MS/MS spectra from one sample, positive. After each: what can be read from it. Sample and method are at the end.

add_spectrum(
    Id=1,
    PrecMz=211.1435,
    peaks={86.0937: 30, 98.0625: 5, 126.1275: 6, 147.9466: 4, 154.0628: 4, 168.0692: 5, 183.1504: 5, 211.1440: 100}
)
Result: C11H19N2O2+; most likely C11H18N2O2 as [M+H]+. No structure assigned. RT 701 s.

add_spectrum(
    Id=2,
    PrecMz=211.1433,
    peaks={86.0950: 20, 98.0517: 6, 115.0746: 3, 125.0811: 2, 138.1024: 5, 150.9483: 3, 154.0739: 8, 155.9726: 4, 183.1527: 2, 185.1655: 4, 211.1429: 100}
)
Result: Best ion formula, uncertain: C11H19N2O2+. RT 701 s.
Annotated peaks: 211.1429: C11H19N2O2+ (precursor) | 154.0739: C7H10N2O2+• | 115.0746: C6H11O2+ | 86.0950: C5H12N+

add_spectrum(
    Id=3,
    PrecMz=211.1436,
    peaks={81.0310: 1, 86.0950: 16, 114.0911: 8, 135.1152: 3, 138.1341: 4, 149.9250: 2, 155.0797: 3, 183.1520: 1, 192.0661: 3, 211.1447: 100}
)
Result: Ranked ion formulas (unconfirmed): C11H19N2O2+ (score 0.56, explains 58%). The first would be C11H18N2O2 as [M+H]+. Under C11H19N2O2+: main product ions: 155.0797 C7H11N2O2+, 135.1152 C10H15+, 114.0911 C6H12NO+, 86.0950 C5H12N+. Precursor loses C4H8 to 155.0797. RT 702 s.

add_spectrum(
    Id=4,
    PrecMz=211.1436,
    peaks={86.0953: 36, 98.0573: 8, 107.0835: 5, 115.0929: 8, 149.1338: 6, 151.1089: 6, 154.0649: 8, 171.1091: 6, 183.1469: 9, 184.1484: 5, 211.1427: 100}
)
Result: C11H19N2O2+; most likely C11H18N2O2 as [M+H]+. No structure assigned. RT 706 s.

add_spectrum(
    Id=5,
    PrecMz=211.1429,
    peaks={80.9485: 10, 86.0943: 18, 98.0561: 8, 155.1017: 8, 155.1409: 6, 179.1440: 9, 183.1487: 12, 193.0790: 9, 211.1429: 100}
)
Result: Ion formula C11H19N2O2+; adduct and structure open. A better scan would help confirm this. RT 707 s.

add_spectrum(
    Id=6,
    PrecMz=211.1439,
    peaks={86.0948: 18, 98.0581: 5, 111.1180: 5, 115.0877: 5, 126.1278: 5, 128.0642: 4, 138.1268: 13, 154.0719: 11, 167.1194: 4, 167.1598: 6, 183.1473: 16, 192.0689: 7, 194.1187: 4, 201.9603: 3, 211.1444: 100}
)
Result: Tentatively Cyclo(proline-leucine), CC(C)CC1NC(=O)C2CCCN2C1=O or a related isomer (C11H18N2O2, [M+H]+). Likely class: Carboxylic acids and derivatives. RT 709 s.
Annotated peaks: 211.1444: C11H19N2O2+ (precursor) | 183.1473: C10H19N2O+ | 154.0719: C7H10N2O2+• | 138.1268: C9H16N+ | 126.1278: C8H16N+ | 86.0948: C5H12N+
Candidates for C11H18N2O2 [M+H]+, with the chance of each: Cyclo(proline-leucine), CC(C)CC1NC(=O)C2CCCN2C1=O: 0.43 | CCCCC1NC(=O)C2CCCN2C1=O: 0.08 | something else: 0.49

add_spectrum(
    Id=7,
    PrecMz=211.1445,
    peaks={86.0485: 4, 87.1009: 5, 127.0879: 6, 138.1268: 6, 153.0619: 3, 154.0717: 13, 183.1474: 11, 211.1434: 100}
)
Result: C11H19N2O2+; most likely C11H18N2O2 as [M+H]+. No structure assigned. RT 709 s.
Annotated peaks: 211.1434: C11H19N2O2+ (precursor) | 183.1474: C10H19N2O+ | 154.0717: C7H10N2O2+• | 138.1268: C9H16N+
Candidates for C11H18N2O2 [M+H]+, with the chance of each: Cyclo(proline-leucine), CC(C)CC1NC(=O)C2CCCN2C1=O: 0.27 | something else: 0.73

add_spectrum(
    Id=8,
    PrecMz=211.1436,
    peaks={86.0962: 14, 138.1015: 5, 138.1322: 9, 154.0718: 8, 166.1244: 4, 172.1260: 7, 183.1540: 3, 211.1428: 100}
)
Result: C11H19N2O2+; most likely C11H18N2O2 as [M+H]+. No structure assigned. RT 710 s.

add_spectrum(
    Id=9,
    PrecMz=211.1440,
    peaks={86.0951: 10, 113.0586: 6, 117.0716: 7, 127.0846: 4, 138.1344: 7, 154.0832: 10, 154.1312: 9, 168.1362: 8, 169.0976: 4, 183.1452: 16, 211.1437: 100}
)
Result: C11H19N2O2+; most likely C11H18N2O2 as [M+H]+. No structure assigned. RT 711 s.

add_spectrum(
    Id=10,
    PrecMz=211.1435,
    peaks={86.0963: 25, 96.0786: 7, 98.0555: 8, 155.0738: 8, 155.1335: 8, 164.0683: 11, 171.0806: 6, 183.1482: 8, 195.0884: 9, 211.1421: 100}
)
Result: C11H19N2O2+; most likely C11H18N2O2 as [M+H]+. No structure assigned. RT 713 s.

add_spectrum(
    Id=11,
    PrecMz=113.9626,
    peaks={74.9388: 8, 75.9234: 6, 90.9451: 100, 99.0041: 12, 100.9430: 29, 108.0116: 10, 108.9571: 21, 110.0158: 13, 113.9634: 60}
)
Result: Likely inorganic or metal-containing ion. A better scan would help confirm this. RT 733 s.

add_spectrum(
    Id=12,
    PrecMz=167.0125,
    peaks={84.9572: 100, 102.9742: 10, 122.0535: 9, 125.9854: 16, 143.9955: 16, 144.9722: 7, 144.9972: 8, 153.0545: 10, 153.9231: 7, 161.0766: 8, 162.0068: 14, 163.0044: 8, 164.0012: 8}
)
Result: Likely inorganic or metal-containing ion. RT 739 s.

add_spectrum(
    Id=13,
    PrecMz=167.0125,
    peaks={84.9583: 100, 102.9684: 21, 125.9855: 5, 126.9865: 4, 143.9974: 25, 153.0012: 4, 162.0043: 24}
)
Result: Likely inorganic or metal-containing ion. RT 740 s.

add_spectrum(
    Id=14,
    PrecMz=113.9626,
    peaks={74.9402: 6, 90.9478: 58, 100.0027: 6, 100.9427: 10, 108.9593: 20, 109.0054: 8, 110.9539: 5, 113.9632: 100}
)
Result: Likely inorganic or metal-containing ion. RT 741 s.

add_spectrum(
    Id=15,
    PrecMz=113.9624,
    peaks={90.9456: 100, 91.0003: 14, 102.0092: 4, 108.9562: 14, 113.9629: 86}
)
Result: Likely inorganic or metal-containing ion. RT 741 s.

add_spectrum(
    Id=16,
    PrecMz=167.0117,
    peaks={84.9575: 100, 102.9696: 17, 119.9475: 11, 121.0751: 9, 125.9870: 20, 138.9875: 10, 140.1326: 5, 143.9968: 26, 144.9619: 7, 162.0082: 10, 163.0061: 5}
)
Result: Likely inorganic or metal-containing ion. RT 742 s.

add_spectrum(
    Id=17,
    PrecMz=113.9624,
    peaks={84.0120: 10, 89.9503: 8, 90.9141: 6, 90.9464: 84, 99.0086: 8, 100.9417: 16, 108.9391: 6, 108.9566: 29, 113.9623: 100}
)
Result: Reads as iron adduct ion (FeC2H4NO+). A better scan would help confirm this. RT 742 s.

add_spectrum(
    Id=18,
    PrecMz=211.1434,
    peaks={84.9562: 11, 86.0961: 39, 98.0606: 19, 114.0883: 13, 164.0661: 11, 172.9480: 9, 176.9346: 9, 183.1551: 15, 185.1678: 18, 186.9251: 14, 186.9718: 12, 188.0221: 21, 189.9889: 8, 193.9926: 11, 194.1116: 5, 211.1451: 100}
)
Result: Fragments with one fitting formula: 98.0606 C5H8NO+, 86.0961 C5H12N+. RT 742 s.

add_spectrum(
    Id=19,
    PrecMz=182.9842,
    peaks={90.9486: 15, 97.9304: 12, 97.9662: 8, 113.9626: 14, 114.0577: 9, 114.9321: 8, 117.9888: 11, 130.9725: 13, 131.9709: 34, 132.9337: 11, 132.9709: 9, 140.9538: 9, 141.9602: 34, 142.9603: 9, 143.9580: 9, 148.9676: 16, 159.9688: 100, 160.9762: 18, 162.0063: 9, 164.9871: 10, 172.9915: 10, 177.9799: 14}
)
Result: Likely inorganic or metal-containing ion. A better scan would help confirm this. RT 743 s.

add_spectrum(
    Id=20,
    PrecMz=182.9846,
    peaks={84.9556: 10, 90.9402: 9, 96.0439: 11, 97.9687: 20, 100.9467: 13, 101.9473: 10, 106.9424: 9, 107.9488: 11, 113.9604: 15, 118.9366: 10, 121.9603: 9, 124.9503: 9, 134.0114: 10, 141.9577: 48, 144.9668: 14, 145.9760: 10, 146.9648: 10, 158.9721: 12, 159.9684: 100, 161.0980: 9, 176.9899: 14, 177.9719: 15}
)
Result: Likely inorganic or metal-containing ion. A better scan would help confirm this. RT 744 s.

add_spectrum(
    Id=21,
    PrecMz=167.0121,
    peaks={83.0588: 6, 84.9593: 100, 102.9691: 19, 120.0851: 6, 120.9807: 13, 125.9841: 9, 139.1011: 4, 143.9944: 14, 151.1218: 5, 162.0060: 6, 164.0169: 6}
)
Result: Likely inorganic or metal-containing ion. RT 745 s.

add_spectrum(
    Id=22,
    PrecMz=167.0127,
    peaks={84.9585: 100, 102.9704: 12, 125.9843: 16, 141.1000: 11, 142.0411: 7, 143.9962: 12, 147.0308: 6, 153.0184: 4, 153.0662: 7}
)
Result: Likely inorganic or metal-containing ion. RT 745 s.

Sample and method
Species named by the depositors: Homo sapiens
MS platform: maXis
Run details: setting: anaerobic; strain: Clostridiales bacterium 4 1 37FAA; material: culture supernatant; extract: SPE, 100% methanol elution; medium: reinforced clostridial medium; method: C18 reverse phase, positive ESI, maXis Impact HD
Title: HMP cultures full set
